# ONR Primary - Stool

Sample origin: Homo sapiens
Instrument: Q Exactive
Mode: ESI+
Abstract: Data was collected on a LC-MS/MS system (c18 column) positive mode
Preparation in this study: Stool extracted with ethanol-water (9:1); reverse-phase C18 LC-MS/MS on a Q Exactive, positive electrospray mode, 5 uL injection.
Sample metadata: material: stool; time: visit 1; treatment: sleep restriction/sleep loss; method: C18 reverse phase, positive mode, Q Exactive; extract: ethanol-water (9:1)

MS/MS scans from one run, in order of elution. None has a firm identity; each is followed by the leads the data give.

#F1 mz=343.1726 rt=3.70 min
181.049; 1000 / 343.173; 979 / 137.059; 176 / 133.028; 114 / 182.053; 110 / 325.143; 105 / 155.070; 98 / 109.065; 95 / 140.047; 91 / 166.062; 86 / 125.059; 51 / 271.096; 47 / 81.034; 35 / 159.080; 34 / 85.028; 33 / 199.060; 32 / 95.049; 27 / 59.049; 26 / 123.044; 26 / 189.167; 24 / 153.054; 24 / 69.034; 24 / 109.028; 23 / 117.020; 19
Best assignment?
Small ions: 125.059 C7H9O2+, 109.065 C7H9O+. Tentative formulas, best first: C15H28NaO7+ 0.10. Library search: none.

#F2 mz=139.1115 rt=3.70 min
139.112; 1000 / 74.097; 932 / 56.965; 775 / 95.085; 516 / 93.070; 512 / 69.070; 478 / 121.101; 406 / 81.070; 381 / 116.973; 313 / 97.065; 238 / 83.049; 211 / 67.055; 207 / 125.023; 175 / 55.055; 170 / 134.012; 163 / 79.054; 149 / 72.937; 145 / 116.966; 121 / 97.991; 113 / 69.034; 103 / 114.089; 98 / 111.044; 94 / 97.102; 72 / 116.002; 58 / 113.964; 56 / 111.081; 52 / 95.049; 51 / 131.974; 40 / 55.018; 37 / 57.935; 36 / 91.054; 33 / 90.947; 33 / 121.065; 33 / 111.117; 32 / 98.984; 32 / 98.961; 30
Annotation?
Ion formula C9H15O+; adduct and structure open.
Structure candidates, most likely first: Trans,cis-2,6-Nonadienal, CCC=CCCC=CC=O as [M+H]+ 0.05 | 4-Hydroxynonenal, CCCCCC(O)C=CC=O as [M+H-H2O]+ 0.05 | 2-prop-2-enylcyclohexan-1-one, C=CCC1CCCCC1=O as [M+H]+ 0.03 | not listed 0.87
Fragment ions: 139.112 C9H15O+ precursor | 121.101 C9H13+ | 111.081 C7H11O+ | 97.102 C7H13+ | 97.065 C6H9O+ | 95.085 C7H11+ | 95.049 C6H7O+ | 93.070 C7H9+ | 83.049 C5H7O+ | 81.070 C6H9+ | 79.054 C6H7+ | 69.070 C5H9+ | 69.034 C4H5O+ | 67.055 C5H7+ | 55.055 C4H7+

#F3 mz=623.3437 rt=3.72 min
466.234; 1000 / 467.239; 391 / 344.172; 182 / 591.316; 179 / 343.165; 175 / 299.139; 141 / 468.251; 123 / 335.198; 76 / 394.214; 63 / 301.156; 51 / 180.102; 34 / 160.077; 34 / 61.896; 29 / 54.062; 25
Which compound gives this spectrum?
Best ion formula, uncertain: C34H47N4O7+.
Fragment ions: 591.316 C33H43N4O6+ | 468.251 C31H34NO3+ | 466.234 C26H32N3O5+ | 344.172 C19H24N2O4+• | 343.165 C19H23N2O4+ | 299.139 C17H19N2O3+

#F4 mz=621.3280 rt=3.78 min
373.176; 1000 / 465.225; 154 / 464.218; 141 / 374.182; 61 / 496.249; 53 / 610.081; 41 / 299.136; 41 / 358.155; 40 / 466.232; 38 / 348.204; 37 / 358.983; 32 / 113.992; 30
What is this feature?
Best ion formula, uncertain: C34H45N4O7+.
Fragment ions: 496.249 C32H34NO4+ | 464.218 C26H30N3O5+ | 373.176 C20H25N2O5+ | 358.155 C22H20N3O2+

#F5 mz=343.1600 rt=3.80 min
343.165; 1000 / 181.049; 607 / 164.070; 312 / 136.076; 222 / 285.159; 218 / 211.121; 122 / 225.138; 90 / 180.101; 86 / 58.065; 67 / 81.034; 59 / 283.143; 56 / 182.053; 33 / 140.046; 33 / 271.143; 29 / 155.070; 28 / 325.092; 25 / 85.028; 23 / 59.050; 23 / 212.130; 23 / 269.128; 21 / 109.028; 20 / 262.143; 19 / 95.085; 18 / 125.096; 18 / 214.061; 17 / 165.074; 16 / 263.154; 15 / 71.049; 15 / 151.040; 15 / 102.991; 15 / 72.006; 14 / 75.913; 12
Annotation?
Small ions: 136.076 C8H10NO+, 81.034 C5H5O+, 58.065 C3H8N+. Formula: undetermined. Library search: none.

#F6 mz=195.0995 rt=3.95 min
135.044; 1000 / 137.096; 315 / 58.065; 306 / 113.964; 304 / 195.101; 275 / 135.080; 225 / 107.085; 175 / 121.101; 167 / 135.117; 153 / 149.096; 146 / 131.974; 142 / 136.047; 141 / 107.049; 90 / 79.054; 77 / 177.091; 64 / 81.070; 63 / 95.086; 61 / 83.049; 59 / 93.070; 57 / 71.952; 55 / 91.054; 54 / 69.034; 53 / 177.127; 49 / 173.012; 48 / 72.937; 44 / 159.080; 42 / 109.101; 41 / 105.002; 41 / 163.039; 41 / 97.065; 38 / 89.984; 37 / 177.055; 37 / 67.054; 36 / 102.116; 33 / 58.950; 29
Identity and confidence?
Best ion formula, uncertain: C9H16NaO3+. The call may need more than this one scan.

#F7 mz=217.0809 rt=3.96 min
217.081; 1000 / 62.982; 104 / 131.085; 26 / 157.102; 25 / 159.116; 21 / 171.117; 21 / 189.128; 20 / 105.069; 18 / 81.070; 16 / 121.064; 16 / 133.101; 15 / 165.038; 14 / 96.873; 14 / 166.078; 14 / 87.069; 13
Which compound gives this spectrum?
Small ions: 157.102 C12H13+, 131.085 C10H11+, 105.069 C8H9+. Formula: undetermined. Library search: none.

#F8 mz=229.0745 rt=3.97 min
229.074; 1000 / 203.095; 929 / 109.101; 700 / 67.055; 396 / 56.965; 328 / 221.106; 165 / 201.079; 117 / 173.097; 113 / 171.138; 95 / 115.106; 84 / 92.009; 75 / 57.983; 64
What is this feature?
Mass differences fit CO to 201.079. Small ions: 109.101 C8H13+, 67.055 C5H7+. Formula: undetermined. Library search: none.

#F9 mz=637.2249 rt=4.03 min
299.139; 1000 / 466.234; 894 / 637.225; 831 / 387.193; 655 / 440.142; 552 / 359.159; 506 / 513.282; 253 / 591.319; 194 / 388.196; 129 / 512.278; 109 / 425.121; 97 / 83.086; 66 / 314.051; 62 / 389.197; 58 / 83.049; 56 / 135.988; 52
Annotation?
Small ions: 83.086 C6H11+, 83.049 C5H7O+. Formula: undetermined. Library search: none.

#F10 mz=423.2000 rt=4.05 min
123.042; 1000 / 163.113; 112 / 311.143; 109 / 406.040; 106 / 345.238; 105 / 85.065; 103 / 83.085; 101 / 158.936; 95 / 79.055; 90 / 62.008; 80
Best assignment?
Small ions: 85.065 C5H9O+, 83.085 C6H11+, 79.055 C6H7+. Formula: undetermined. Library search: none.

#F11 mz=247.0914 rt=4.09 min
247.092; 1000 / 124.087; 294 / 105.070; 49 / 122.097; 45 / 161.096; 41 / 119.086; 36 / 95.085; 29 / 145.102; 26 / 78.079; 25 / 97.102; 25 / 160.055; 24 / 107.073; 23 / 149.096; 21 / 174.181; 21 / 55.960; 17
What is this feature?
Small ions: 124.087 C6H10N3+, 122.097 C8H12N+, 119.086 C9H11+, 105.070 C8H9+, 95.085 C7H11+. Formula: undetermined. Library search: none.

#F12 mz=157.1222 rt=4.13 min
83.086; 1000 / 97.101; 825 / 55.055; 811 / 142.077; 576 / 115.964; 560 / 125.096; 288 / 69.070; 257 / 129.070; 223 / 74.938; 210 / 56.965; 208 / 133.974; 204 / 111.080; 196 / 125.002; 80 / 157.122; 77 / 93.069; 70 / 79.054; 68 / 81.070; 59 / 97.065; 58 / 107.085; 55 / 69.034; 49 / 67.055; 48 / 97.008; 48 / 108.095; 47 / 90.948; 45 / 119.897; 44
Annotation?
Best ion formula, uncertain: C9H17O2+.
Fragment ions: 157.122 C9H17O2+ precursor | 125.096 C8H13O+ | 111.080 C7H11O+ | 107.085 C8H11+ | 97.101 C7H13+ | 97.065 C6H9O+ | 93.069 C7H9+ | 83.086 C6H11+ | 81.070 C6H9+ | 79.054 C6H7+ | 69.070 C5H9+ | 69.034 C4H5O+ | 67.055 C5H7+ | 55.055 C4H7+

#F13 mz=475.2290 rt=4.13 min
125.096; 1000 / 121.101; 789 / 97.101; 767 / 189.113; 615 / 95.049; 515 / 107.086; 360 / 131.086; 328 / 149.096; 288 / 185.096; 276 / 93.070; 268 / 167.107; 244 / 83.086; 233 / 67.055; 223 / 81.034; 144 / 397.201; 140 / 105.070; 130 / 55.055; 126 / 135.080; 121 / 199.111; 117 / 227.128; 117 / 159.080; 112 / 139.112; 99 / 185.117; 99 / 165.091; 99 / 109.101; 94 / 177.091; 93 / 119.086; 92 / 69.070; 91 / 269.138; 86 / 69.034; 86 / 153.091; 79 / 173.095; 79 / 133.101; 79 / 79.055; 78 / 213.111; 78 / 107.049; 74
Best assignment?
Small ions: 153.091 C9H13O2+, 149.096 C10H13O+, 139.112 C9H15O+, 133.101 C10H13+, 131.086 C10H11+, 125.096 C8H13O+, 121.101 C9H13+, 119.086 C9H11+, 109.101 C8H13+, 107.086 C8H11+, 107.049 C7H7O+, 105.070 C8H9+, 97.101 C7H13+, 95.049 C6H7O+, 93.070 C7H9+, 83.086 C6H11+, 81.034 C5H5O+, 79.055 C6H7+, 69.070 C5H9+, 69.034 C4H5O+, 67.055 C5H7+, 55.055 C4H7+. Tentative formulas, best first: C24H36NaO8+ 0.28. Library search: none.

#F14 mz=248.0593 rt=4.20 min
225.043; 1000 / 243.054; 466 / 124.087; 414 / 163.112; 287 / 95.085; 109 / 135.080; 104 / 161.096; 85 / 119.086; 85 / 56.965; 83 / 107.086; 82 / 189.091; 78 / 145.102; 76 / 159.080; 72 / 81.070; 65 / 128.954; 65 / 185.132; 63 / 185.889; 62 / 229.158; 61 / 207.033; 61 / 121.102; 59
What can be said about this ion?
Small ions: 119.086 C9H11+, 107.086 C8H11+, 95.085 C7H11+, 81.070 C6H9+. Formula: undetermined. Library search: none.

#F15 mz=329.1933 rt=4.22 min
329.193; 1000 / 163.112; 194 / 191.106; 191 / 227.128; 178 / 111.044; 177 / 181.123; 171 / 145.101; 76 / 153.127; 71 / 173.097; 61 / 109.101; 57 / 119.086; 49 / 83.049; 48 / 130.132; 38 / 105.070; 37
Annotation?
Small ions: 163.112 C11H15O+, 153.127 C10H17O+, 145.101 C11H13+, 119.086 C9H11+, 111.044 C6H7O2+, 109.101 C8H13+, 105.070 C8H9+, 83.049 C5H7O+. Tentative formulas, best first: C15H30NaO6+ 0.16. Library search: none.

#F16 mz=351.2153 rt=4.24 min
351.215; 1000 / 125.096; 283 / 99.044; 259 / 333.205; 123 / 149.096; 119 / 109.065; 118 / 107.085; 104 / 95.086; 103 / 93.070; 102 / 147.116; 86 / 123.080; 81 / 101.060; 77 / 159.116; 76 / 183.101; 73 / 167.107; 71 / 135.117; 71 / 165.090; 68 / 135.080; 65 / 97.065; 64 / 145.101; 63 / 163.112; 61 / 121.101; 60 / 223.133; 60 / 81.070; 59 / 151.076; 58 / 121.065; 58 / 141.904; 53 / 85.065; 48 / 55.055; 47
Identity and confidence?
Ion formula C20H31O5+; adduct and structure open. A better scan would help confirm this.
Fragment ions: 351.215 C20H31O5+ precursor | 333.205 C20H29O4+ | 223.133 C13H19O3+ | 183.101 C10H15O3+ | 167.107 C10H15O2+ | 163.112 C11H15O+ | 159.116 C12H15+ | 151.076 C9H11O2+ | 149.096 C10H13O+ | 147.116 C11H15+ | 145.101 C11H13+ | 135.117 C10H15+ | 135.080 C9H11O+ | 125.096 C8H13O+ | 123.080 C8H11O+ | 121.101 C9H13+ | 121.065 C8H9O+ | 109.065 C7H9O+ | 107.085 C8H11+ | 101.060 C5H9O2+ | 99.044 C5H7O2+ | 97.065 C6H9O+ | 95.086 C7H11+ | 93.070 C7H9+ | 85.065 C5H9O+ | 81.070 C6H9+ | 55.055 C4H7+
